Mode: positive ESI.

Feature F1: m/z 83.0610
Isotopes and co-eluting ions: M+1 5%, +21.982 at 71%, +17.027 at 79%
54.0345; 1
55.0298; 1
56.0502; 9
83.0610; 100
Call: Best ion formula, uncertain: C4H7N2+. Likely class: Azoles. RT = 790 s Energy setting: 30.
Assigned peaks: 54.0345 C3H4N+; 55.0298 C2H3N2+; 56.0502 C3H6N+; 83.0610 C4H7N2+ (precursor)
Candidates for C4H6N2 [M+H]+, with the chance of each: Fomepizole, Cc1cn[nH]c1, p=32%; 4-methylimidazole, Cc1cnc[nH]1, p=12%; 1-Methylimidazole, Cn1ccnc1, p=4%; 2-Methylimidazole, Cc1ncc[nH]1, p=4%; none of these, p=48%

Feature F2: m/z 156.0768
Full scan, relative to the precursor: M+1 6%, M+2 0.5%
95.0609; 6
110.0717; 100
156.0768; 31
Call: Likely histidine, NC(Cc1c[nH]cn1)C(=O)O (C6H9N3O2, [M+H]+). Likely class: Carboxylic acids and derivatives. RT = 790 s Energy setting: 30.
Assigned peaks: 95.0609 C5H7N2+; 110.0717 C5H8N3+ histidine immonium; 156.0768 C6H10N3O2+ (precursor)
Candidates for C6H9N3O2 [M+H]+, with the chance of each: histidine, NC(Cc1c[nH]cn1)C(=O)O, p=73%; none of these, p=27%

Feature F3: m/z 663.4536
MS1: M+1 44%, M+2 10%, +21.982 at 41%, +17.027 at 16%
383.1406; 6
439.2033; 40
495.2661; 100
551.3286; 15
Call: [M+H]+ of C42H63O4P; probably Tris(2,4-di-tert-butylphenyl)phosphate, CC(C)(C)c1ccc(OP(=O)(Oc2ccc(C(C)(C)C)cc2C(C)(C)C)Oc2ccc(C(C)(C)C)cc2C(C)(C)C)c(C(C)(C)C)c1 or a near isomer. Likely class: Organic phosphoric acids and derivatives. RT = 791 s Energy setting: 30.
Assigned peaks: 383.1406 C22H24O4P+; 439.2033 C26H32O4P+; 495.2661 C30H40O4P+; 551.3286 C34H48O4P+
Candidates for C42H63O4P [M+H]+, with the chance of each: Tris(2,4-di-tert-butylphenyl)phosphate, CC(C)(C)c1ccc(OP(=O)(Oc2ccc(C(C)(C)C)cc2C(C)(C)C)Oc2ccc(C(C)(C)C)cc2C(C)(C)C)c(C(C)(C)C)c1, p=43%; tris(3,5-ditert-butylphenyl) phosphate, CC(C)(C)c1cc(OP(=O)(Oc2cc(C(C)(C)C)cc(C(C)(C)C)c2)Oc2cc(C(C)(C)C)cc(C(C)(C)C)c2)cc(C(C)(C)C)c1, p=3%; none of these, p=54%

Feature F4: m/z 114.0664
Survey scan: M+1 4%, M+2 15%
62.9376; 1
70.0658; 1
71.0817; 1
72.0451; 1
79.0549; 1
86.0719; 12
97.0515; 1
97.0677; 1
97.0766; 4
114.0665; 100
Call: [M+H]+ of C4H7N3O; a weak lead is Creatinine, CN1CC(=O)NC1=N or something close to it. RT = 791 s Energy setting: 30.
Assigned peaks: 72.0451 C3H6NO+; 86.0719 C3H8N3+; 114.0665 C4H8N3O+ (precursor)
Candidates, with the chance of each: Creatinine, CN1CC(=O)NC1=N as [M+H]+, p=36%; Creatine, CN(CC(=O)O)C(=N)N as [M+H-H2O]+, p=7%; none of these, p=57%

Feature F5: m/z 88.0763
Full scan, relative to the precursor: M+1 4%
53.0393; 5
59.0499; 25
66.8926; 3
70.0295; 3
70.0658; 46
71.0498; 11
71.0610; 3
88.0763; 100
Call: Likely formula C4H9NO ([M+H]+, ion C4H10NO+). RT = 792 s Energy setting: 30.
Assigned peaks: 53.0393 C4H5+; 59.0499 C3H7O+; 70.0658 C4H8N+; 71.0498 C4H7O+; 88.0763 C4H10NO+ (precursor)
Candidates for C4H9NO [M+H]+, with the chance of each: 3-aminobut-3-en-2-ol, C=C(N)C(C)O, p=12%; 1-aminobut-3-en-1-ol, C=CCC(N)O, p=4%; 2-methylazetidin-2-ol, CC1(O)CCN1, p=4%; none of these, p=80%

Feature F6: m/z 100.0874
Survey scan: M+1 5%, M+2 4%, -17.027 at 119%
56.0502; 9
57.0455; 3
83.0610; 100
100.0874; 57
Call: Likely formula C4H9N3 ([M+H]+, ion C4H10N3+). RT = 792 s Energy setting: 30.
Assigned peaks: 56.0502 C3H6N+; 83.0610 C4H7N2+; 100.0874 C4H10N3+ (precursor)

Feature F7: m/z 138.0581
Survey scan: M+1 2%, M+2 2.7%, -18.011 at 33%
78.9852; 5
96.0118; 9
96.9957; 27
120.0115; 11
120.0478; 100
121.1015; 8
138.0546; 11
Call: Formula candidates: C4H12NO2S+ (score 0.80, explains 48%). Top candidate: [M+H]+ of C4H11NO2S. Assuming C4H12NO2S+: assigned ions: 120.0478 C4H10NOS+, 96.0118 CH6NO2S+, 78.9852 CH3O2S+. Losses from the precursor: H2O to 120.0478. RT = 792 s Energy setting: 30.

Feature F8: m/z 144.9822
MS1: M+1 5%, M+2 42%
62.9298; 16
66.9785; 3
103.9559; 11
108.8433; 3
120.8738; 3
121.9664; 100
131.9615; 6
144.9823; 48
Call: Reads as inorganic or metal-containing ion. RT = 793 s Energy setting: 30.

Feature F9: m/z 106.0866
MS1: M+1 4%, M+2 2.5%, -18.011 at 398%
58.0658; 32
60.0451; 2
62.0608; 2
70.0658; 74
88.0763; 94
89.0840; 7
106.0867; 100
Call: [M+H]+ of C4H11NO2; best candidate, uncertain: Diethanolamine, OCCNCCO. RT = 793 s Energy setting: 30.
Assigned peaks: 58.0658 C3H8N+; 70.0658 C4H8N+; 88.0763 C4H10NO+; 106.0867 C4H12NO2+ (precursor)
Candidates for C4H11NO2 [M+H]+, with the chance of each: Diethanolamine, OCCNCCO, p=62%; none of these, p=38%

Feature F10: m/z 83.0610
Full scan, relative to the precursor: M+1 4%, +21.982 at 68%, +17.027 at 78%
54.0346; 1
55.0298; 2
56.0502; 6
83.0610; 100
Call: Best ion formula, uncertain: C4H7N2+. Likely class: Azoles. RT = 793 s Energy setting: 30.
Assigned peaks: 54.0346 C3H4N+; 55.0298 C2H3N2+; 56.0502 C3H6N+; 83.0610 C4H7N2+ (precursor)
Candidates for C4H6N2 [M+H]+, with the chance of each: Fomepizole, Cc1cn[nH]c1, p=32%; 4-methylimidazole, Cc1cnc[nH]1, p=12%; 1-Methylimidazole, Cn1ccnc1, p=4%; 2-Methylimidazole, Cc1ncc[nH]1, p=4%; none of these, p=48%

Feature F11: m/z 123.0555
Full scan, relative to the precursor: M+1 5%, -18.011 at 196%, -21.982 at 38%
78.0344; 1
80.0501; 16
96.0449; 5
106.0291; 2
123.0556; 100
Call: [M+H]+ of C6H6N2O; best candidate, uncertain: Nicotinamide, NC(=O)c1cccnc1. RT = 793 s Energy setting: 30.
Assigned peaks: 78.0344 C5H4N+; 80.0501 C5H6N+; 96.0449 C5H6NO+; 106.0291 C6H4NO+; 123.0556 C6H7N2O+ (precursor)
Candidates for C6H6N2O [M+H]+, with the chance of each: Nicotinamide, NC(=O)c1cccnc1, p=65%; none of these, p=35%

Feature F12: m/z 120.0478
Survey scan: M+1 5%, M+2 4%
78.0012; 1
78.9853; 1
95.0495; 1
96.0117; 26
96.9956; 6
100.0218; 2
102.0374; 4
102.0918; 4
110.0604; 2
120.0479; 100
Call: Losses from the precursor: H2O to 102.0374. RT = 794 s Energy setting: 30.

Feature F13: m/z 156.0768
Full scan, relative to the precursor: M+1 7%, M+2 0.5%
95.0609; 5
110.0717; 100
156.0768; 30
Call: Likely histidine, NC(Cc1c[nH]cn1)C(=O)O (C6H9N3O2, [M+H]+). Likely class: Carboxylic acids and derivatives. RT = 794 s Energy setting: 30.
Assigned peaks: 95.0609 C5H7N2+; 110.0717 C5H8N3+ histidine immonium; 156.0768 C6H10N3O2+ (precursor)
Candidates for C6H9N3O2 [M+H]+, with the chance of each: histidine, NC(Cc1c[nH]cn1)C(=O)O, p=73%; none of these, p=27%

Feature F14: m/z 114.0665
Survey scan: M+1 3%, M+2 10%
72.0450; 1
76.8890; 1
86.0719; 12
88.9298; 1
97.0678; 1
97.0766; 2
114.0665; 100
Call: [M+H]+ of C4H7N3O; a weak lead is Creatinine, CN1CC(=O)NC1=N or something close to it. RT = 794 s Energy setting: 30.
Assigned peaks: 72.0450 C3H6NO+; 86.0719 C3H8N3+; 114.0665 C4H8N3O+ (precursor)
Candidates, with the chance of each: Creatinine, CN1CC(=O)NC1=N as [M+H]+, p=37%; Creatine, CN(CC(=O)O)C(=N)N as [M+H-H2O]+, p=7%; none of these, p=56%

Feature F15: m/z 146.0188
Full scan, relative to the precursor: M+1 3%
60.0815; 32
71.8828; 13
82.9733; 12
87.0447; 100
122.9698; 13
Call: Unassigned. RT = 795 s Energy setting: 30.

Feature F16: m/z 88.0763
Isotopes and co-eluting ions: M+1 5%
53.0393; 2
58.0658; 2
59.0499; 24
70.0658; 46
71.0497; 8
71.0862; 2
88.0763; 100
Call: Likely formula C4H9NO ([M+H]+, ion C4H10NO+). RT = 796 s Energy setting: 30.
Assigned peaks: 53.0393 C4H5+; 58.0658 C3H8N+; 59.0499 C3H7O+; 70.0658 C4H8N+; 71.0497 C4H7O+; 88.0763 C4H10NO+ (precursor)
Candidates for C4H9NO [M+H]+, with the chance of each: 3-aminobut-3-en-2-ol, C=C(N)C(C)O, p=12%; 1-aminobut-3-en-1-ol, C=CCC(N)O, p=4%; 2-methylazetidin-2-ol, CC1(O)CCN1, p=4%; none of these, p=80%

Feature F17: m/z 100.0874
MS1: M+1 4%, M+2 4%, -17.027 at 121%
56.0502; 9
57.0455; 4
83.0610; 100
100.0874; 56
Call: Likely formula C4H9N3 ([M+H]+, ion C4H10N3+). RT = 796 s Energy setting: 30.
Assigned peaks: 56.0502 C3H6N+; 83.0610 C4H7N2+; 100.0874 C4H10N3+ (precursor)

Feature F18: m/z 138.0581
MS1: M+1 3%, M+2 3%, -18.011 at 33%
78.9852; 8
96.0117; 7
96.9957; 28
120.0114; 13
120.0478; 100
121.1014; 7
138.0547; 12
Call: Formula candidates: C4H12NO2S+ (score 0.76, explains 50%). Top candidate: [M+H]+ of C4H11NO2S. Assuming C4H12NO2S+: fragment formulas: 120.0478 C4H10NOS+, 96.0117 CH6NO2S+, 78.9852 CH3O2S+. Losses from the precursor: H2O to 120.0478. RT = 797 s Energy setting: 30.

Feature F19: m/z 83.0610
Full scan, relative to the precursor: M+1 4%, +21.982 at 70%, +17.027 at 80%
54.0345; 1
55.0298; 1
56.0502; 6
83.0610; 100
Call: Best ion formula, uncertain: C4H7N2+. Likely class: Azoles. RT = 797 s Energy setting: 30.
Assigned peaks: 54.0345 C3H4N+; 55.0298 C2H3N2+; 56.0502 C3H6N+; 83.0610 C4H7N2+ (precursor)
Candidates for C4H6N2 [M+H]+, with the chance of each: Fomepizole, Cc1cn[nH]c1, p=32%; 4-methylimidazole, Cc1cnc[nH]1, p=12%; 1-Methylimidazole, Cn1ccnc1, p=4%; 2-Methylimidazole, Cc1ncc[nH]1, p=4%; none of these, p=48%

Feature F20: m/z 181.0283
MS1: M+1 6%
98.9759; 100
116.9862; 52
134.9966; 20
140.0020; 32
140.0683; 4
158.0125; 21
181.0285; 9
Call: Reads as calcium adduct ion (CaC6H9N2O2+). RT = 797 s Energy setting: 30.

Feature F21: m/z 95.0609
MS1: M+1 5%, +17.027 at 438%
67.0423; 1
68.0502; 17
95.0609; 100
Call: Likely formula C5H6N2 ([M+H]+, ion C5H7N2+). RT = 797 s Energy setting: 30.
Assigned peaks: 68.0502 C4H6N+; 95.0609 C5H7N2+ (precursor)
Candidates for C5H6N2 [M+H]+, with the chance of each: 1-Vinylimidazole, C=Cn1ccnc1, p=13%; 3-Pyridinamine, Nc1cccnc1, p=4%; none of these, p=83%

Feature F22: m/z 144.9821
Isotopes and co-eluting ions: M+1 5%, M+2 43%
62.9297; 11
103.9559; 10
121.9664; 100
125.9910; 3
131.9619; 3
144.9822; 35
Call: Reads as inorganic or metal-containing ion. RT = 798 s Energy setting: 30.

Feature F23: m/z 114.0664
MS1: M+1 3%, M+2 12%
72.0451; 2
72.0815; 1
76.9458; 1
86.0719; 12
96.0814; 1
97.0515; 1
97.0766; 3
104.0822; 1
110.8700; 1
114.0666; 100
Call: [M+H]+ of C4H7N3O; a weak lead is Creatinine, CN1CC(=O)NC1=N or something close to it. Likely class: Carboxylic acids and derivatives. RT = 798 s Energy setting: 30.
Assigned peaks: 72.0451 C3H6NO+; 86.0719 C3H8N3+; 114.0666 C4H8N3O+ (precursor)
Candidates, with the chance of each: Creatinine, CN1CC(=O)NC1=N as [M+H]+, p=37%; Creatine, CN(CC(=O)O)C(=N)N as [M+H-H2O]+, p=7%; none of these, p=56%

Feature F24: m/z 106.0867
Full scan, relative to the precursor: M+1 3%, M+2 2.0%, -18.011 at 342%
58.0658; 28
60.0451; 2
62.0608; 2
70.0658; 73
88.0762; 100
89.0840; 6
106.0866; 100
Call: [M+H]+ of C4H11NO2; best candidate, uncertain: Diethanolamine, OCCNCCO. RT = 799 s Energy setting: 30.
Assigned peaks: 58.0658 C3H8N+; 70.0658 C4H8N+; 88.0762 C4H10NO+; 106.0866 C4H12NO2+ (precursor)
Candidates for C4H11NO2 [M+H]+, with the chance of each: Diethanolamine, OCCNCCO, p=62%; none of these, p=38%

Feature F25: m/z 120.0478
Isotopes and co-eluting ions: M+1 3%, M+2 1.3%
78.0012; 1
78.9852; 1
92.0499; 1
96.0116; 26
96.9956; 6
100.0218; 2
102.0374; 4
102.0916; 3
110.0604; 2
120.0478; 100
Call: Losses from the precursor: H2O to 102.0374. RT = 799 s Energy setting: 30.

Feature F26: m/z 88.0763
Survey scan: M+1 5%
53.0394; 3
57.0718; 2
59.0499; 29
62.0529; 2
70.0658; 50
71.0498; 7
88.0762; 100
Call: Likely formula C4H9NO ([M+H]+, ion C4H10NO+). RT = 799 s Energy setting: 30.
Assigned peaks: 53.0394 C4H5+; 59.0499 C3H7O+; 70.0658 C4H8N+; 71.0498 C4H7O+; 88.0762 C4H10NO+ (precursor)
Candidates for C4H9NO [M+H]+, with the chance of each: 3-aminobut-3-en-2-ol, C=C(N)C(C)O, p=12%; 1-aminobut-3-en-1-ol, C=CCC(N)O, p=4%; 2-methylazetidin-2-ol, CC1(O)CCN1, p=4%; none of these, p=80%

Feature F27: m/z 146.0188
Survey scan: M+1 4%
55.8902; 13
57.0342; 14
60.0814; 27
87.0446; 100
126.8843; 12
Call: Unassigned. RT = 799 s Energy setting: 30.

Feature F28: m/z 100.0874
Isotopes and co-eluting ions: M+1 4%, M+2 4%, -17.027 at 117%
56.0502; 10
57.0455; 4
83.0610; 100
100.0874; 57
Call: Likely formula C4H9N3 ([M+H]+, ion C4H10N3+). RT = 800 s Energy setting: 30.
Assigned peaks: 56.0502 C3H6N+; 83.0610 C4H7N2+; 100.0874 C4H10N3+ (precursor)

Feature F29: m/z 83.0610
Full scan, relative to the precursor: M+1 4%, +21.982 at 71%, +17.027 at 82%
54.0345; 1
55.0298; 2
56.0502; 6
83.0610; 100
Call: Best ion formula, uncertain: C4H7N2+. Likely class: Azoles. RT = 800 s Energy setting: 30.
Assigned peaks: 54.0345 C3H4N+; 55.0298 C2H3N2+; 56.0502 C3H6N+; 83.0610 C4H7N2+ (precursor)
Candidates for C4H6N2 [M+H]+, with the chance of each: Fomepizole, Cc1cn[nH]c1, p=32%; 4-methylimidazole, Cc1cnc[nH]1, p=12%; 1-Methylimidazole, Cn1ccnc1, p=4%; 2-Methylimidazole, Cc1ncc[nH]1, p=4%; none of these, p=48%

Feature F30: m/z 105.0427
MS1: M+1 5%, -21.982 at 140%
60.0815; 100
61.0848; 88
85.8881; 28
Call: Best ion formula, uncertain: C4H6N2Na+. This ion alone may not settle the call. RT = 800 s Energy setting: 30.

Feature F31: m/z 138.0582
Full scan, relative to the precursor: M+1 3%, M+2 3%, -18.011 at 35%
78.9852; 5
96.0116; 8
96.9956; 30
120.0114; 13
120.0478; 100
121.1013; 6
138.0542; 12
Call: Formula candidates: C4H12NO2S+ (score 0.73, explains 46%). Top candidate: [M+H]+ of C4H11NO2S. Assuming C4H12NO2S+: peaks explained: 120.0478 C4H10NOS+, 96.0116 CH6NO2S+, 78.9852 CH3O2S+. Losses from the precursor: H2O to 120.0478. RT = 801 s Energy setting: 30.

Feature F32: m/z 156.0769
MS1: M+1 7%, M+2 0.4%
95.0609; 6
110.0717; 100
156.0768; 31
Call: Likely histidine, NC(Cc1c[nH]cn1)C(=O)O (C6H9N3O2, [M+H]+). Likely class: Carboxylic acids and derivatives. RT = 801 s Energy setting: 30.
Assigned peaks: 95.0609 C5H7N2+; 110.0717 C5H8N3+ histidine immonium; 156.0768 C6H10N3O2+ (precursor)
Candidates for C6H9N3O2 [M+H]+, with the chance of each: histidine, NC(Cc1c[nH]cn1)C(=O)O, p=73%; none of these, p=27%

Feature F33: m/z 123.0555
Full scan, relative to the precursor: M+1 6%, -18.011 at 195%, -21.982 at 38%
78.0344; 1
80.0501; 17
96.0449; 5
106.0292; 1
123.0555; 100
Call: [M+H]+ of C6H6N2O; best candidate, uncertain: Nicotinamide, NC(=O)c1cccnc1. RT = 801 s Energy setting: 30.
Assigned peaks: 78.0344 C5H4N+; 80.0501 C5H6N+; 96.0449 C5H6NO+; 106.0292 C6H4NO+; 123.0555 C6H7N2O+ (precursor)
Candidates for C6H6N2O [M+H]+, with the chance of each: Nicotinamide, NC(=O)c1cccnc1, p=65%; none of these, p=35%

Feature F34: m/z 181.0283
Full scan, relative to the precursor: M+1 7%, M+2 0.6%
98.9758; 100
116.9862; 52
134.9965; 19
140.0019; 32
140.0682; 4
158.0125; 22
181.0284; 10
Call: Reads as calcium adduct ion (CaC6H9N2O2+). RT = 801 s Energy setting: 30.

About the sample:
Species: Mus musculus
Instrument: Thermo Q Exactive HF-X Orbitrap
Genotype: hepatic Pptc7 knockout
Treatment: fasting 18 h
Extract: acetonitrile/methanol/water 4/4/2
Material: Liver
Method: HILIC positive mode
Title: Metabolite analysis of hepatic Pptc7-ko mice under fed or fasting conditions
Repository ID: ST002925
